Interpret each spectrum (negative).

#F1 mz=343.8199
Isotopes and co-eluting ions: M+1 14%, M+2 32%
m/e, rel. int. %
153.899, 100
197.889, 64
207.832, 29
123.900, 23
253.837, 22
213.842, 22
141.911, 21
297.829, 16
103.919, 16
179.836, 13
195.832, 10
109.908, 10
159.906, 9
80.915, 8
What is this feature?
Likely inorganic or metal-containing ion. Retention 0.1 min. CE 25.

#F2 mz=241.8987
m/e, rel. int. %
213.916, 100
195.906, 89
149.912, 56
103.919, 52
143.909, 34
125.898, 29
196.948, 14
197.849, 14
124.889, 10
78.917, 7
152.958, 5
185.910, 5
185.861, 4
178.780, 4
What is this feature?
Likely inorganic or metal-containing ion. Retention 0.1 min. CE 25.

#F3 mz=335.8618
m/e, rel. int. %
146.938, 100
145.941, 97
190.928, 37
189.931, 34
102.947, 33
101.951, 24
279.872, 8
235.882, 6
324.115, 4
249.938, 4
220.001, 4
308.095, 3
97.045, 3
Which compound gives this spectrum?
Likely inorganic or metal-containing ion. Retention 0.1 min. CE 25.

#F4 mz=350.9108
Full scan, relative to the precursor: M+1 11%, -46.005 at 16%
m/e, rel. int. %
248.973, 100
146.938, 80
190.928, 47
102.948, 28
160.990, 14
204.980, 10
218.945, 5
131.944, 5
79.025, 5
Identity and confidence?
Likely inorganic or metal-containing ion. Retention 0.1 min. CE 25.

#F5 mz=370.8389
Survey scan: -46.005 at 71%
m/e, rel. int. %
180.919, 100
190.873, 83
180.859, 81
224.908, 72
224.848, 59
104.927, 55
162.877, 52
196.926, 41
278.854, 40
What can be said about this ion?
Likely inorganic or metal-containing ion. Retention 0.1 min. CE 25.

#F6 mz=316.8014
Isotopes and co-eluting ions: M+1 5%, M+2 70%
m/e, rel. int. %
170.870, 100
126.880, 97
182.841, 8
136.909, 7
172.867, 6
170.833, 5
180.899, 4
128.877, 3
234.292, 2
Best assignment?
Likely inorganic or metal-containing ion. Retention 0.1 min. CE 25.

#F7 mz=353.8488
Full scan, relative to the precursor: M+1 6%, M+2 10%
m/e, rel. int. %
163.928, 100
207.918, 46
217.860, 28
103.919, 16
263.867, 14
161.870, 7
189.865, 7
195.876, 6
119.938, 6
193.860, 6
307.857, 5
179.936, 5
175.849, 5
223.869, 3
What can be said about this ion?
Likely inorganic or metal-containing ion. Retention 0.1 min. CE 25.

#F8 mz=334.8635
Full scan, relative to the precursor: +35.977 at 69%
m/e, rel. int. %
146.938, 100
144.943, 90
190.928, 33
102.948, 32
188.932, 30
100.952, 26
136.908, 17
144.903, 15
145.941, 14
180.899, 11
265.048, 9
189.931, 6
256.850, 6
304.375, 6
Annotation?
Likely inorganic or metal-containing ion. Retention 0.1 min. CE 25.

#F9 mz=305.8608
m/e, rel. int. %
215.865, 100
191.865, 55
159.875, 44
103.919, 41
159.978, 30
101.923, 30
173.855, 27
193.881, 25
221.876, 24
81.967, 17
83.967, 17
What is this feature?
Likely inorganic or metal-containing ion. Retention 0.1 min. CE 25.

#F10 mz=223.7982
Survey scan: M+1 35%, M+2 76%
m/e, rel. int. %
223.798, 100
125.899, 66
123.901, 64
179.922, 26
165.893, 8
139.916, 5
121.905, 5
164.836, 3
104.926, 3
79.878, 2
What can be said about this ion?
Likely inorganic or metal-containing ion. Retention 0.1 min. CE 25.

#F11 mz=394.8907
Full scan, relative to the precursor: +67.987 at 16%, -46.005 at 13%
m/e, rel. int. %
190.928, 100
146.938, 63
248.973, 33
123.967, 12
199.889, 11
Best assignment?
Likely inorganic or metal-containing ion. Retention 0.2 min. CE 25.

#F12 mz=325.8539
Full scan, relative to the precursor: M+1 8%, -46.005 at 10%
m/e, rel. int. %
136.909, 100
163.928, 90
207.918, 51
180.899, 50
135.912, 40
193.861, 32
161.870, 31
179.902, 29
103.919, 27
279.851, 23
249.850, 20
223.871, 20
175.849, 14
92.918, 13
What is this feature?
Likely inorganic or metal-containing ion. Retention 0.1 min. CE 25.

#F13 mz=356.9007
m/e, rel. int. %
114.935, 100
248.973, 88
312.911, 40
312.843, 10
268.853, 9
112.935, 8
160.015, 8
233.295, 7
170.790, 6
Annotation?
Likely inorganic or metal-containing ion. Retention 0.2 min. CE 25.

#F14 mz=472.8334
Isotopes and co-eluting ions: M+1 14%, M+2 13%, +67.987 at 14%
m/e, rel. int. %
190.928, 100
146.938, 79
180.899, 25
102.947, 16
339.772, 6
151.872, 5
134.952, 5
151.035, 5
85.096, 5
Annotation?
Likely inorganic or metal-containing ion. This scan alone may not settle the call. Retention 0.1 min. CE 25.

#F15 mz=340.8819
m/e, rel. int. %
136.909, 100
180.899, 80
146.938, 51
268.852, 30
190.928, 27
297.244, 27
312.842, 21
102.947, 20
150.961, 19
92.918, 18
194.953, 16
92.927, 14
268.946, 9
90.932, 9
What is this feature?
Likely inorganic or metal-containing ion. The spectrum may be mixed. Retention 0.1 min. CE 25.

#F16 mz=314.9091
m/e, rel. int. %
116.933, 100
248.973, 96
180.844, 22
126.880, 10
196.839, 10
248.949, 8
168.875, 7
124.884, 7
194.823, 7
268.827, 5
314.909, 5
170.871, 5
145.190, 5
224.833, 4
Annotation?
Likely inorganic or metal-containing ion. Retention 0.2 min. CE 25.

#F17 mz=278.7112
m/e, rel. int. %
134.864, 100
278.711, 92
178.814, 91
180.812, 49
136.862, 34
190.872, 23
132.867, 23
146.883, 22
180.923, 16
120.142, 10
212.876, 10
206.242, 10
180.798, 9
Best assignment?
Likely inorganic or metal-containing ion. Retention 0.2 min. CE 25.

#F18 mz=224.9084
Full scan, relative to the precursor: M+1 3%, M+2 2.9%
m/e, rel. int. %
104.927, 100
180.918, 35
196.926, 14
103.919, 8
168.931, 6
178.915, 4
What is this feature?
Likely inorganic or metal-containing ion. Retention 0.1 min. CE 25.

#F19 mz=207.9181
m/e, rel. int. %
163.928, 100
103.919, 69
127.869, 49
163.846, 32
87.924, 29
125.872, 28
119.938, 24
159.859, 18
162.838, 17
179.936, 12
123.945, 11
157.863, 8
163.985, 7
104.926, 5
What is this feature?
Likely inorganic or metal-containing ion. Retention 0.1 min. CE 25.

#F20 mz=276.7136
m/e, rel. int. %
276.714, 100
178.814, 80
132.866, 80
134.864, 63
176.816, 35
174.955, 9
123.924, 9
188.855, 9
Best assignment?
Likely inorganic or metal-containing ion. Retention 0.1 min. CE 25.

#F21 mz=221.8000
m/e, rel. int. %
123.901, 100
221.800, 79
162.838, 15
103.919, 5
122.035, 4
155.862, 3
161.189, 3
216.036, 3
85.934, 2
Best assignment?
Likely inorganic or metal-containing ion. Retention 0.1 min. CE 25.

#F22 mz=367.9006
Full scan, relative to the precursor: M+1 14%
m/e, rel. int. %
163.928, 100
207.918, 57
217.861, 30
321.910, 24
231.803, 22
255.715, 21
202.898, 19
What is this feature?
Likely inorganic or metal-containing ion. Retention 0.1 min. CE 25.

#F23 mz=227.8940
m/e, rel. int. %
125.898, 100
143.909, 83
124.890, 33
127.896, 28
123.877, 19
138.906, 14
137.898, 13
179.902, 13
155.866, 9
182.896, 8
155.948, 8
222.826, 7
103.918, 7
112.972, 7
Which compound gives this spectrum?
Likely inorganic or metal-containing ion. Retention 0.1 min. CE 25.

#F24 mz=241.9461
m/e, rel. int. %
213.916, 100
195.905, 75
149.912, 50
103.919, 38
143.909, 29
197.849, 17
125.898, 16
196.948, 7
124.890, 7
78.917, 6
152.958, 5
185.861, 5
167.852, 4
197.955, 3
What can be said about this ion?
Likely inorganic or metal-containing ion. The spectrum may be mixed. Retention 0.2 min. CE 25.

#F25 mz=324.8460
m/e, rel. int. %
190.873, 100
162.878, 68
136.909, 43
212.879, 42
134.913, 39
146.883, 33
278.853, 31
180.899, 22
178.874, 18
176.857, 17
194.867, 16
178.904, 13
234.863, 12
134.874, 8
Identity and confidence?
Likely inorganic or metal-containing ion. Retention 0.1 min. CE 25.

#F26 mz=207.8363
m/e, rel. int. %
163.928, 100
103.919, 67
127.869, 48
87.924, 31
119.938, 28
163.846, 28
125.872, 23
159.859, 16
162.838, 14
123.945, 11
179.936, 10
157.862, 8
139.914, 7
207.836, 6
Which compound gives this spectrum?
Likely inorganic or metal-containing ion. The spectrum may be mixed. Retention 0.1 min. CE 25.

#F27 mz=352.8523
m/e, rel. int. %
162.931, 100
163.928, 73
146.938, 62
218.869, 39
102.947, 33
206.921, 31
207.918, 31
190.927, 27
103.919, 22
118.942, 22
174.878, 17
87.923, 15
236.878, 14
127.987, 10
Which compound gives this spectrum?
Likely inorganic or metal-containing ion. Retention 0.1 min. CE 25.

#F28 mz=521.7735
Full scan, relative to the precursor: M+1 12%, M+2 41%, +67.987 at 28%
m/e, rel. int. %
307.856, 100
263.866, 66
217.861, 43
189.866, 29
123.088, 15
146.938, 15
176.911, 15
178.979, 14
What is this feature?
Likely inorganic or metal-containing ion. Retention 0.2 min. CE 25.

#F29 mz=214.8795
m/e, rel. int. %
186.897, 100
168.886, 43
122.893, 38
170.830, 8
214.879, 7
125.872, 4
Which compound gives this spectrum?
Likely inorganic or metal-containing ion. Retention 0.1 min. CE 25.

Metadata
Species: Homo sapiens
Acquired on: Thermo Q Exactive Orbitrap
Run details: a blank or control run
Run details: extract: methanol-chloroform lipid extraction; strain: RCC4; medium: DMEM with 10% fetal bovine serum; material: renal cancer cells; method: negative ion mode; genotype: control shRNA (shNC)
Title: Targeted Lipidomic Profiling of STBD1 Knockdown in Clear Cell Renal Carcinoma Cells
